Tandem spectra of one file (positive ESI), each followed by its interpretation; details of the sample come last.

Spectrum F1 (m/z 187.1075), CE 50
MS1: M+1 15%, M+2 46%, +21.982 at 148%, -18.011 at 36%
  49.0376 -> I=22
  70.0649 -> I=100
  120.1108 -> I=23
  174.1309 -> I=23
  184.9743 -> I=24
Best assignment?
Likely formula C8H14N2O3 ([M+H]+, ion C8H15N2O3+). RT 1132 s.
Chance of each structure for C8H14N2O3 [M+H]+: 0.35 Alanyl-proline, CC(N)C(=O)N1CCCC1C(=O)O; 0.03 Methyl prolylglycinate, COC(=O)CNC(=O)C1CCCN1; 0.62 not listed
Annotated peaks: 70.0649 = C4H8N+

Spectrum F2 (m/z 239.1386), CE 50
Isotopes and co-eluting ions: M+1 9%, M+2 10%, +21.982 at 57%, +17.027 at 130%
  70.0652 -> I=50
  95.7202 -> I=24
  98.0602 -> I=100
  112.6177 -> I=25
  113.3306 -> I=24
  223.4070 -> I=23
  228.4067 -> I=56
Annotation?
Ion formula C12H19N2O3+; adduct and structure open. Much of the strong signal is not assigned to this ion. RT 1134 s.

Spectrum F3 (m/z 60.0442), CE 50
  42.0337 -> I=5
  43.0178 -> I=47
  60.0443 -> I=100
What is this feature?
Ion formula C2H6NO+; adduct and structure open. Possibly formed in the source. RT 1135 s.
Annotated peaks: 60.0443 = precursor; 43.0178 = C2H3O+ loss of NH3; 42.0337 = C2H4N+ loss of H2O

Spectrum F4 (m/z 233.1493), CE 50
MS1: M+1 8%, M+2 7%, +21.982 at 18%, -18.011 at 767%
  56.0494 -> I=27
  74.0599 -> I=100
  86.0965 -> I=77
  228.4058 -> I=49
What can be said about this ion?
Likely formula C10H20N2O4 ([M+H]+, ion C10H21N2O4+). RT 1136 s.
Chance of each structure for C10H20N2O4 [M+H]+: 0.11 Threonylleucine, CC(C)CC(NC(=O)C(N)C(C)O)C(=O)O; 0.05 Thr-Ile, CCC(C)C(NC(=O)C(N)C(C)O)C(=O)O; 0.84 not listed
Annotated peaks: 86.0965 = C5H12N+; 74.0599 = C3H8NO+; 56.0494 = C3H6N+

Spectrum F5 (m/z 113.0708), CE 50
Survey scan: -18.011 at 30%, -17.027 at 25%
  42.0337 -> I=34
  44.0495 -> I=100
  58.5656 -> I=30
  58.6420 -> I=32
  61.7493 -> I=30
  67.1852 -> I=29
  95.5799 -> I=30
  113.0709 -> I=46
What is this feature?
Tentative composition C5H9N2O+. RT 1132 s.

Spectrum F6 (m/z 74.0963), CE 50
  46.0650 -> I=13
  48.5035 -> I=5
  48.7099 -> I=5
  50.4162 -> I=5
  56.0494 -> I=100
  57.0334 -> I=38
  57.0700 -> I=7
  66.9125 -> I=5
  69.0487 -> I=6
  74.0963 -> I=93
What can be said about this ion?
Likely formula C4H11N ([M+H]+, ion C4H12N+). The spectrum may be mixed. RT 1133 s.

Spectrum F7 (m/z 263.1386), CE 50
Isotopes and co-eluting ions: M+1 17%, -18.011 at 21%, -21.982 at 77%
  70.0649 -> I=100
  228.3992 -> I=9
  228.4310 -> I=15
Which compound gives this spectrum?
Tentative composition C14H19N2O3+. RT 1133 s.
Annotated peaks: 70.0649 = C4H8N+

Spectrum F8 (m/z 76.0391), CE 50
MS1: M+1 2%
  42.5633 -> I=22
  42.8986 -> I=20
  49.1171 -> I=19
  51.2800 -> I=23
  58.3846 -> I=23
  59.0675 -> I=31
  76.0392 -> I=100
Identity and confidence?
Tentative composition C2H6NO2+. This scan alone may not settle the call. Much of the strong signal is not assigned to this ion. RT 1137 s.

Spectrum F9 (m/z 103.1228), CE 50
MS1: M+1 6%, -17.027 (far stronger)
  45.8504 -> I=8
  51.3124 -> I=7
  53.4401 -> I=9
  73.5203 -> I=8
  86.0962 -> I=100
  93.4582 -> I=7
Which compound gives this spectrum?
Likely formula C5H14N2 ([M+H]+, ion C5H15N2+). This scan alone may not settle the call. RT 1133 s.
Chance of each structure for C5H14N2 [M+H]+: 0.33 Cadaverine, NCCCCCN; 0.05 Dimethylaminopropylamine, CN(C)CCCN; 0.04 N-Isopropylethylenediamine, CC(C)NCCN; 0.58 not listed
Annotated peaks: 86.0962 = C5H12N+ loss of NH3

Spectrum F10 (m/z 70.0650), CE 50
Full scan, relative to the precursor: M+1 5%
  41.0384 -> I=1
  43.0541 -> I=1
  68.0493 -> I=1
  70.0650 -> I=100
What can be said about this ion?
Ion formula C4H8N+; adduct and structure open. RT 1135 s.
Annotated peaks: 70.0650 = precursor; 43.0541 = C3H7+ loss of HCN; 41.0384 = C3H5+ loss of CH3N

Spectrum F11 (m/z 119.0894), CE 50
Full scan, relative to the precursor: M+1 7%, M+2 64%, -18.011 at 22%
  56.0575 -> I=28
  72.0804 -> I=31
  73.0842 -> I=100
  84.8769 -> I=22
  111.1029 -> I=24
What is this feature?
Neutral losses: CH2O2 to 73.0842. RT 1134 s.

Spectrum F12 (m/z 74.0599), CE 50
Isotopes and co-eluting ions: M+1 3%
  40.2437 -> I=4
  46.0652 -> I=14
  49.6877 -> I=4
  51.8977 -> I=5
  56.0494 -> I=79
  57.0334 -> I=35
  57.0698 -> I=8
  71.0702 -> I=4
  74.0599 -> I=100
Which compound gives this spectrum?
Likely formula C3H7NO ([M+H]+, ion C3H8NO+). RT 1136 s.
Chance of each structure for C3H7NO [M+H]+: 0.39 Aminoacetone, CC(=O)CN; 0.09 Propanamide, CCC(N)=O; 0.03 2-aminoprop-2-en-1-ol, C=C(N)CO; 0.49 not listed
Annotated peaks: 74.0599 = precursor; 57.0334 = C3H5O+ loss of NH3; 56.0494 = C3H6N+ loss of H2O; 46.0652 = C2H8N+ loss of CO

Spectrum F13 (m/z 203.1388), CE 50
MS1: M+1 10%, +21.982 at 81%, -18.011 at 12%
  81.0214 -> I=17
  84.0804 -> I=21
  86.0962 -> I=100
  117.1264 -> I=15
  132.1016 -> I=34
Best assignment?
Likely formula C9H18N2O3 ([M+H]+, ion C9H19N2O3+). RT 1133 s.
Chance of each structure for C9H18N2O3 [M+H]+: 0.30 Ala-Ile, CCC(C)C(NC(=O)C(C)N)C(=O)O; 0.04 Ala-Leu, CC(C)CC(NC(=O)C(C)N)C(=O)O; 0.66 not listed
Annotated peaks: 132.1016 = C6H14NO2+ loss of C3H5NO; 117.1264 = C7H17O+ loss of C2H2N2O2; 86.0962 = C5H12N+; 84.0804 = C5H10N+; 81.0214 = C4H3NO+•

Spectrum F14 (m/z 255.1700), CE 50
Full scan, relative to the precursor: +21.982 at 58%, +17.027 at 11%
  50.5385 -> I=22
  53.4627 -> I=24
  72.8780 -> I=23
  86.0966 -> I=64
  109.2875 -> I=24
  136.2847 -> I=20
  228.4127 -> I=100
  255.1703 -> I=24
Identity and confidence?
Ion formula C13H23N2O3+; adduct and structure open. This scan alone may not settle the call. Much of the strong signal is not assigned to this ion. RT 1135 s.

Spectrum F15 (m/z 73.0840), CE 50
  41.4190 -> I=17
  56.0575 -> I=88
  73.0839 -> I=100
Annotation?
Ion formula C4H10N+; adduct and structure open. What was isolated is the M+1 isotope of that ion. RT 1133 s.

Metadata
Organism or sample type: Escherichia coli
MS platform: Thermo Orbitrap Exploris 240
Sample metadata: material: culture supernatant; strain: clinical isolate; treatment: untreated growth control; time: 2 h; sample source: E coli bacteria medium supernatant; timepoint: 2h
Dataset: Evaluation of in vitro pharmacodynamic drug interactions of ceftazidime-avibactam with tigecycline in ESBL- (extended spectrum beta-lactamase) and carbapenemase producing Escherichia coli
